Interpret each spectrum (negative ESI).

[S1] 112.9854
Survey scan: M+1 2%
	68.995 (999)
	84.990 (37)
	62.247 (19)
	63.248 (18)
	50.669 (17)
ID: Likely Trifluoroacetic acid, O=C(O)C(F)(F)F (C2HF3O2, [M-H]-). Likely class: Carboxylic acids and derivatives. Confidence 0.81. Eluted at 4.7 min. Energy setting: 35.
Possible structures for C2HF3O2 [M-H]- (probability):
- Trifluoroacetic acid, O=C(O)C(F)(F)F (0.81)
- not listed (0.19)
Assigned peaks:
- 68.995 CF3- loss of CO2

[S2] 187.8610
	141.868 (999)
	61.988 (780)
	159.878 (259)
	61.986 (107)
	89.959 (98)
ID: Likely inorganic or metal-containing ion. This scan alone may not settle the call. Confidence 0.78. Eluted at 4.6 min. Energy setting: 35.

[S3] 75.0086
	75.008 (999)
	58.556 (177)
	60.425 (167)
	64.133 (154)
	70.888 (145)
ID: Ion formula C2H3O3-; adduct and structure open. This scan alone may not settle the call. Eluted at 4.6 min. Energy setting: 35.

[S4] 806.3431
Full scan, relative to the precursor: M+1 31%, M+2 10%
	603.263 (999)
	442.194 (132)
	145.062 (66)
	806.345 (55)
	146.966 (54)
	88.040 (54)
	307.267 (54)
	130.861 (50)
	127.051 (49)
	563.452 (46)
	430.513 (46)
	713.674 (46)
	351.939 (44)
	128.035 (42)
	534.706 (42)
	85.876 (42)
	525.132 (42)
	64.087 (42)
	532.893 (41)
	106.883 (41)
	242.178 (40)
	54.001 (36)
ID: Likely formula C32H53N7O17 ([M-H]-, ion C32H52N7O17-). This scan alone may not settle the call. Confidence 0.86. Eluted at 4.6 min. Energy setting: 35.
Possible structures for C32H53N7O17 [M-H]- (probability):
- CC(=O)NC1C(O)OC(CO)C(O)C1OC(C)C(=O)NC(C)C(=O)NC(CCC(=O)NC(CCCC(N)C(=O)O)C(=O)NC(C)C(=O)NC(C)C(=O)O)C(=O)O (0.43)
- not listed (0.57)
Assigned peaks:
- 806.345 C32H52N7O17- (precursor)
- 603.263 C24H39N6O12-
- 525.132 C17H25N4O15-
- 351.939 C3H2N3O17-
- 145.062 C5H9N2O3-
- 128.035 C5H6NO3-
- 127.051 C5H7N2O2-
- 88.040 C3H6NO2-

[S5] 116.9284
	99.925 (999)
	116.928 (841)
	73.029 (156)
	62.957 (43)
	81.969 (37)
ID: Likely inorganic or metal-containing ion. Confidence 0.65. Eluted at 4.7 min. Energy setting: 35.

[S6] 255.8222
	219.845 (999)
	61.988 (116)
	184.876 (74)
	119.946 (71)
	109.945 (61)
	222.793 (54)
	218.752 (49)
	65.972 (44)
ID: Likely inorganic or metal-containing ion. Confidence 0.80. Eluted at 4.7 min. Energy setting: 35.

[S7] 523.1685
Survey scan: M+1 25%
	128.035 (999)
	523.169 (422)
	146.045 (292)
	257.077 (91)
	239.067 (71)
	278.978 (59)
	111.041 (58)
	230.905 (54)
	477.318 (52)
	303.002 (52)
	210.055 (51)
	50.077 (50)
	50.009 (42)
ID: Likely formula C22H28N4O11 ([M-H]-, ion C22H27N4O11-). Confidence 0.88. Eluted at 4.7 min. Energy setting: 35.
Possible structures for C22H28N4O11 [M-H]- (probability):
- Nc1ccc(C(=O)NC(CCC(=O)NC(CCC(=O)NC(CCC(=O)O)C(=O)O)C(=O)O)C(=O)O)cc1 (0.49)
- Nc1ccc(C(=O)NC(CCC(=O)O)C(=O)NC(CCC(=O)O)C(=O)NC(CCC(=O)O)C(=O)O)cc1 (0.03)
- not listed (0.48)
Assigned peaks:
- 523.169 C22H27N4O11- (precursor)
- 257.077 C10H13N2O6-
- 239.067 C10H11N2O5-
- 146.045 C5H8NO4-
- 128.035 C5H6NO3-

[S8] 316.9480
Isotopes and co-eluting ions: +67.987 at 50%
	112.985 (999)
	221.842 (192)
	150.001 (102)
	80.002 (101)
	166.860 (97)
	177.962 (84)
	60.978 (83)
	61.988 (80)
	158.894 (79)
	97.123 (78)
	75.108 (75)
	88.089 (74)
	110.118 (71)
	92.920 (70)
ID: Likely inorganic or metal-containing ion. Confidence 0.80. Eluted at 4.7 min. Energy setting: 35.

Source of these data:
Species: Vibrio cholerae
Acquired on: Thermo Fusion Orbitrap
Method: rp neg
Material: bacterial cells
Strain: N16961 background
Run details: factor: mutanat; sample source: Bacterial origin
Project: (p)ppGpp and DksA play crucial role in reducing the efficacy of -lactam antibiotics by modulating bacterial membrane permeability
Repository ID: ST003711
